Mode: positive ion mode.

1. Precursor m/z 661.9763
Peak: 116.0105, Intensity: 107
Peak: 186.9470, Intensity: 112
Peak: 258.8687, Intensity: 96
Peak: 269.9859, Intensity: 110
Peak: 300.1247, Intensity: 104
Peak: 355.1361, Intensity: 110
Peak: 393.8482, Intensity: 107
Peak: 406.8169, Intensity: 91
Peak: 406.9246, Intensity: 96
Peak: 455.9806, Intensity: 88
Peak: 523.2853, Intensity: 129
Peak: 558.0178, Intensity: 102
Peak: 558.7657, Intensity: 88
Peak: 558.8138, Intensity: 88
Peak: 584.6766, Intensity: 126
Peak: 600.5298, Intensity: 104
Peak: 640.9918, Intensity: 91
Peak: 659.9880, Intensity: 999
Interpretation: Likely inorganic or metal-containing ion. Eluted at 77 s.

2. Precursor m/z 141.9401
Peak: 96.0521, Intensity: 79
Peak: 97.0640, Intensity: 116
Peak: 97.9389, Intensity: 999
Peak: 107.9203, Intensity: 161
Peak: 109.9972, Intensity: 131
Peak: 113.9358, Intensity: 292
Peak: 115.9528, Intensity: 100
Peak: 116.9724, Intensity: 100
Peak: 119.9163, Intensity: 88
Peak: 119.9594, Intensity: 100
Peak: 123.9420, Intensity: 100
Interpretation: Likely inorganic or metal-containing ion. Eluted at 82 s.

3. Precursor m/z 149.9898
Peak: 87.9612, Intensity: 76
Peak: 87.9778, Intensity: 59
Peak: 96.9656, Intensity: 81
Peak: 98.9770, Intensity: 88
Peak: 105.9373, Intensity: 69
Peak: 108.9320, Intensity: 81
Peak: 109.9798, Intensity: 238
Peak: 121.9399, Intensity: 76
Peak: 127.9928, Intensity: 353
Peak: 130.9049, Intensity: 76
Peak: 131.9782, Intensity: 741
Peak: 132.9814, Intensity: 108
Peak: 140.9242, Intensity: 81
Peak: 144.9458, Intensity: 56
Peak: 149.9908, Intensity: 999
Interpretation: Likely inorganic or metal-containing ion. Eluted at 82 s.

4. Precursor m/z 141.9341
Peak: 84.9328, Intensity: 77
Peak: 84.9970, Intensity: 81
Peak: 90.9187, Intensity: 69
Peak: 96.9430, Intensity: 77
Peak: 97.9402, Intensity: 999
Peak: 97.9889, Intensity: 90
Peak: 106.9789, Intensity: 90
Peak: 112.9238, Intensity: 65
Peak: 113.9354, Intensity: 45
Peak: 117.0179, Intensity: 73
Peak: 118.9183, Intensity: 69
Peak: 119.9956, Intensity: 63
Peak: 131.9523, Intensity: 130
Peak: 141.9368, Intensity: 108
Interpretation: Likely inorganic or metal-containing ion. A better scan would help confirm this. Eluted at 85 s.

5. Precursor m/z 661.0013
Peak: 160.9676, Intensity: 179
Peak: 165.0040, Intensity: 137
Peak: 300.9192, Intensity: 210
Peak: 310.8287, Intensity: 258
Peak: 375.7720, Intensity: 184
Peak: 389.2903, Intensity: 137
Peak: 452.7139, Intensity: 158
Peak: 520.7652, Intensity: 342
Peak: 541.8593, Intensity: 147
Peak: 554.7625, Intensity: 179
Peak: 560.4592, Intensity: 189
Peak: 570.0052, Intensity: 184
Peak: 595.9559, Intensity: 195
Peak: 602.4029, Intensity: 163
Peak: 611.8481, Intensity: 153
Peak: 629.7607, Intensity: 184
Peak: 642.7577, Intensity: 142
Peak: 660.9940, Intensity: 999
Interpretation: Likely inorganic or metal-containing ion. Eluted at 89 s.

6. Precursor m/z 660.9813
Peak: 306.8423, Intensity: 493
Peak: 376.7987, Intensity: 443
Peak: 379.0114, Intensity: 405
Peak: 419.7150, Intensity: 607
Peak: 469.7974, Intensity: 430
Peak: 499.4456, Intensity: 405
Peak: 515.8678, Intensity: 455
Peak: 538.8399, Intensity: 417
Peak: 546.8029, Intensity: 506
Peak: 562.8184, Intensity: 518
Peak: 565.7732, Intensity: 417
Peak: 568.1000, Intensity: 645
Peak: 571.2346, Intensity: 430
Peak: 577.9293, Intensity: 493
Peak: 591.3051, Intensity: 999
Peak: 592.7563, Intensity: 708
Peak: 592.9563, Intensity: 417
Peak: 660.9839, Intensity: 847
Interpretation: Likely inorganic or metal-containing ion. Eluted at 108 s.

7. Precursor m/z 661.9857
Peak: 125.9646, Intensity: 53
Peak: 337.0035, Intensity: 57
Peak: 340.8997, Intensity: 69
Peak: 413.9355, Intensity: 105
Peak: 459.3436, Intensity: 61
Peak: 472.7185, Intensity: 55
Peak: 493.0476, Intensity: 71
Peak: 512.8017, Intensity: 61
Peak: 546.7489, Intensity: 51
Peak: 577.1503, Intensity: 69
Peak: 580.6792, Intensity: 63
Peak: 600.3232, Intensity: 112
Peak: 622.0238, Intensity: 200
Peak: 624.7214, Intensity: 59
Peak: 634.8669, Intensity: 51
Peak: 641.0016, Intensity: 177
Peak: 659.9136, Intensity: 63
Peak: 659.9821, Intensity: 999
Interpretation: Likely inorganic or metal-containing ion. Eluted at 113 s.

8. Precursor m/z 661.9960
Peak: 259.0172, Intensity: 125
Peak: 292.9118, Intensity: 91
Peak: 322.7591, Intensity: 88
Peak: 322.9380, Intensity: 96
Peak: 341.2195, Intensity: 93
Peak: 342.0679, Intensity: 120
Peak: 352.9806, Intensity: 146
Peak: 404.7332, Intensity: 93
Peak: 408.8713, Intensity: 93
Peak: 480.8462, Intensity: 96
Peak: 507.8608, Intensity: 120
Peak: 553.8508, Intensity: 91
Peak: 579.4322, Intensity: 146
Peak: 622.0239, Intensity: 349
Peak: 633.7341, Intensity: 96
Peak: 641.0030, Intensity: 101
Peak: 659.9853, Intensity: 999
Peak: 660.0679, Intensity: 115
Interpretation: Likely inorganic or metal-containing ion. Eluted at 113 s.

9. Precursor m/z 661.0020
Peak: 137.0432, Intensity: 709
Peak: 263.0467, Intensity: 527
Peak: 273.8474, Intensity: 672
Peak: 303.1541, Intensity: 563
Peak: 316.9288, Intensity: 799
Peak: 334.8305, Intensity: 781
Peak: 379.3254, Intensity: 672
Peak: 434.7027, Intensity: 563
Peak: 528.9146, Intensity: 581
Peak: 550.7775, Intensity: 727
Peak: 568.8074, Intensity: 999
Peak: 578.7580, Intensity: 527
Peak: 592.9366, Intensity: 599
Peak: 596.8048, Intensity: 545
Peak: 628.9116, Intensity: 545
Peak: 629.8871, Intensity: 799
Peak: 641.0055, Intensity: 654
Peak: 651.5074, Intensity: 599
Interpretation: Likely inorganic or metal-containing ion. Eluted at 114 s.

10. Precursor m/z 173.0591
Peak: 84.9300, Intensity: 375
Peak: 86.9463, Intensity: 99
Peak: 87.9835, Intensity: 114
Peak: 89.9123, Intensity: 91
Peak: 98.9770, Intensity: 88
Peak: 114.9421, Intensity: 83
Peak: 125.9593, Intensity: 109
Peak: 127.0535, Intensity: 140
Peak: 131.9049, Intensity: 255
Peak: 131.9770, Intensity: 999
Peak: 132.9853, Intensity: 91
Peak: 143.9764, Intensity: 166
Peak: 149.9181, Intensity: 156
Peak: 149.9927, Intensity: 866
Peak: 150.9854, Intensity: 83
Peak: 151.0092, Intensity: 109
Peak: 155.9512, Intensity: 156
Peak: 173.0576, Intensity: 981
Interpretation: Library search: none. No formula scored well. Precursor loses CH2O2 to 127.0535. Eluted at 117 s.

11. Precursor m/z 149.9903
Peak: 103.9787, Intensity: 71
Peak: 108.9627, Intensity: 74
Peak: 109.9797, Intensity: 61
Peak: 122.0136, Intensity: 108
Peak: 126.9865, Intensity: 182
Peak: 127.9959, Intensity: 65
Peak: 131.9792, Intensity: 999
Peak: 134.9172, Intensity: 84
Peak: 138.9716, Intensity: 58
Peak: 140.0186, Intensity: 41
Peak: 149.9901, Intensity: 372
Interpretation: Likely inorganic or metal-containing ion. Eluted at 126 s.

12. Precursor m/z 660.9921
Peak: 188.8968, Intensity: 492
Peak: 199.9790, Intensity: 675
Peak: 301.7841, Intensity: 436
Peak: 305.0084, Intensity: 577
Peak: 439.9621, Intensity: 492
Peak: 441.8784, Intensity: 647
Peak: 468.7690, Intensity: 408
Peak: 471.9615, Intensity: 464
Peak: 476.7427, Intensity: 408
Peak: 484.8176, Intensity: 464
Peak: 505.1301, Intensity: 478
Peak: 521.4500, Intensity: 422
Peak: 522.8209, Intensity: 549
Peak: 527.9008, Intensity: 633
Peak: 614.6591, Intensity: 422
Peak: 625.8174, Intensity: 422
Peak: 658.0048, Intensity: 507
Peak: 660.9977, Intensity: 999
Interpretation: Likely inorganic or metal-containing ion. Eluted at 128 s.

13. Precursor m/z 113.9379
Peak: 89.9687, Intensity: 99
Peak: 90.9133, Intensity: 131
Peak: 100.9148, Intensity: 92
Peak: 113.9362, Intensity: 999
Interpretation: Likely inorganic or metal-containing ion. A better scan would help confirm this. Eluted at 129 s.

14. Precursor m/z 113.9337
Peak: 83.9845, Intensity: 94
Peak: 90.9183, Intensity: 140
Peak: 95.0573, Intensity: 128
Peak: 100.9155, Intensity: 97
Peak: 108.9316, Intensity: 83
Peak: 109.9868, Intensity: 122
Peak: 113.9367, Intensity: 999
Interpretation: Likely inorganic or metal-containing ion. Eluted at 131 s.

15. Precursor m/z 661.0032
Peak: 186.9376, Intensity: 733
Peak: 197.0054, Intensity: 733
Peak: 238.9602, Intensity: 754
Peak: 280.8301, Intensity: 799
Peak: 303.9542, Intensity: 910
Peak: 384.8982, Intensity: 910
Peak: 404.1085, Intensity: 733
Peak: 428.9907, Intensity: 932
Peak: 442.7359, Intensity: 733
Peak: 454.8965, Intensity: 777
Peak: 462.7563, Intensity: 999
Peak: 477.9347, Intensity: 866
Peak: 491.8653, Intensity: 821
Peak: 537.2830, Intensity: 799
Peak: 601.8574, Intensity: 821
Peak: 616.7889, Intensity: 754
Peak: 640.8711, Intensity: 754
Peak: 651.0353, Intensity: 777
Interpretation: Likely inorganic or metal-containing ion. Eluted at 139 s.

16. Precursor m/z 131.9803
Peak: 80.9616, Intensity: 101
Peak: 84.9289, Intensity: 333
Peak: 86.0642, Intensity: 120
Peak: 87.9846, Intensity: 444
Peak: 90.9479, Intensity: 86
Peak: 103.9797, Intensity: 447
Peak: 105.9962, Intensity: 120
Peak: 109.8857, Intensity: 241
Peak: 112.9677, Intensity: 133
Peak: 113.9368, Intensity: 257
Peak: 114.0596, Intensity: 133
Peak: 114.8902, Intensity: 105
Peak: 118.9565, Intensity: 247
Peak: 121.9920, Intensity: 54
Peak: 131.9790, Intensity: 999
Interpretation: Likely inorganic or metal-containing ion. Eluted at 140 s.

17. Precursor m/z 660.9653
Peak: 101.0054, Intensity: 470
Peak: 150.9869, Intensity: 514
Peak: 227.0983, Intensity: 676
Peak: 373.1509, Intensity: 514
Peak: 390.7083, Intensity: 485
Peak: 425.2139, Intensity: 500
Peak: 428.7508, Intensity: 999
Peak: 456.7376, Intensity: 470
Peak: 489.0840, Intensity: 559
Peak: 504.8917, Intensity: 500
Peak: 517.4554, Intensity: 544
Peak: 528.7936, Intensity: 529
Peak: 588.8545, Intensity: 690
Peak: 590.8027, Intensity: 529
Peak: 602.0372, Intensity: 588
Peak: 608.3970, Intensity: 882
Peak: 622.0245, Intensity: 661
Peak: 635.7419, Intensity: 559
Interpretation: Likely inorganic or metal-containing ion. Eluted at 148 s.

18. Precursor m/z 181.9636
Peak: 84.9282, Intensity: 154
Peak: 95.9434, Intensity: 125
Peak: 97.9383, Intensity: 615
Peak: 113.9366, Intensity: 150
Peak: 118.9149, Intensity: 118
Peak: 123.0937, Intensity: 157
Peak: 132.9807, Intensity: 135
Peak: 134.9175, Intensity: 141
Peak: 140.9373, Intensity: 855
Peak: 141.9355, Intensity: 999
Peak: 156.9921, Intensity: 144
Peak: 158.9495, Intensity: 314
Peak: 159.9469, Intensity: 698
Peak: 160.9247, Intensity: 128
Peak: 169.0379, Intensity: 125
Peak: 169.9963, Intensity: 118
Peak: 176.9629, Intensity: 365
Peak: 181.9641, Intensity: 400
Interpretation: Likely inorganic or metal-containing ion. Eluted at 179 s.

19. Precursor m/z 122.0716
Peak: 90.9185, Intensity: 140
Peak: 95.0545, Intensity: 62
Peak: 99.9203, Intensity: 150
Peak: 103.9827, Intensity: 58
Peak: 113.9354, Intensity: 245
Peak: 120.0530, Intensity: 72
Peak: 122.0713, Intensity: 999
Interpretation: Likely inorganic or metal-containing ion. Eluted at 188 s.

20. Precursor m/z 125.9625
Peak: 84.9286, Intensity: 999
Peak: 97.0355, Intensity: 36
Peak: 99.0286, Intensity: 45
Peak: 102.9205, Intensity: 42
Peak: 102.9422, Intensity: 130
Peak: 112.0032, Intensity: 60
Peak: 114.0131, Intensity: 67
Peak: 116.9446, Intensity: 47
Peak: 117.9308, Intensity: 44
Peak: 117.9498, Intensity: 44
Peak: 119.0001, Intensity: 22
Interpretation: Likely inorganic or metal-containing ion. Eluted at 195 s.

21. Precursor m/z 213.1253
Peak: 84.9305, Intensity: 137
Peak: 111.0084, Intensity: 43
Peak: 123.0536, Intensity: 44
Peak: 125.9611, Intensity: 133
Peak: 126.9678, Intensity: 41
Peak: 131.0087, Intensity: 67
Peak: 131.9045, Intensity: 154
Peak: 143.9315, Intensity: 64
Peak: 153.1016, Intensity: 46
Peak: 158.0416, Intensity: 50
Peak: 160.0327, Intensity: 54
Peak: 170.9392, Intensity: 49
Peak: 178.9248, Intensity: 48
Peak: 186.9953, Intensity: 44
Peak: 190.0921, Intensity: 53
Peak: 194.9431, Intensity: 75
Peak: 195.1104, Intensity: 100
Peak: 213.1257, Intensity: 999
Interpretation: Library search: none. No formula scored well. Eluted at 199 s.

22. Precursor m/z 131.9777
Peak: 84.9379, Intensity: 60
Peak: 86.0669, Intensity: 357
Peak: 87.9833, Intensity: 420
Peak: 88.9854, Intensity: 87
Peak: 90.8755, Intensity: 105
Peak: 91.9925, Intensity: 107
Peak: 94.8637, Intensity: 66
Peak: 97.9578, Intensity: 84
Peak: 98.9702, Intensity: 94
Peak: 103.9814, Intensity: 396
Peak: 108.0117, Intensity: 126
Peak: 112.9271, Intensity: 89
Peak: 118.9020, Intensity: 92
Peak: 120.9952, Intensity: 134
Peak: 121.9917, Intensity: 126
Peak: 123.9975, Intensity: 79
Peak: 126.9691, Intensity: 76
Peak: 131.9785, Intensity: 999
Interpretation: Likely inorganic or metal-containing ion. Eluted at 203 s.

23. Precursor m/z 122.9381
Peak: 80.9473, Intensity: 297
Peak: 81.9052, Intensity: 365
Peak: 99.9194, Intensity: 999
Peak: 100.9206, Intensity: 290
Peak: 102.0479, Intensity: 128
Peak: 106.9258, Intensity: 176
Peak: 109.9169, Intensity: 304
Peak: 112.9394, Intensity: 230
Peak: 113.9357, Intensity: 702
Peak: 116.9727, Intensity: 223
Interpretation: Likely inorganic or metal-containing ion. Eluted at 210 s.

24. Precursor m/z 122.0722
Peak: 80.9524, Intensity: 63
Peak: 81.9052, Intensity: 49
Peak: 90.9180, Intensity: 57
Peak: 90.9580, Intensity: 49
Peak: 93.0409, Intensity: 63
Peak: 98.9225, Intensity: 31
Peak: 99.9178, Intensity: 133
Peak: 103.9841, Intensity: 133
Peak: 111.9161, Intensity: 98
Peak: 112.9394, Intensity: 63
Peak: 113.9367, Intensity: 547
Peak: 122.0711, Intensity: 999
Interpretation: Likely inorganic or metal-containing ion. Eluted at 211 s.

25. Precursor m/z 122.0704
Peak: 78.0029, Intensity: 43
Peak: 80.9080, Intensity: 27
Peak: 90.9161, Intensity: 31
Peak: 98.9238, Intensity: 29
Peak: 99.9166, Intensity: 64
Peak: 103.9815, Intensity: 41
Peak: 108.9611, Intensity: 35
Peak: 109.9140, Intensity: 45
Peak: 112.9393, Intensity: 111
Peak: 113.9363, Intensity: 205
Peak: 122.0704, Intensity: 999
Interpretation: Likely inorganic or metal-containing ion. Eluted at 241 s.

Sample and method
Mass spectrometer: maXis
Run type: blank
Title: 20200205 FecalKit LCMS Evaluation
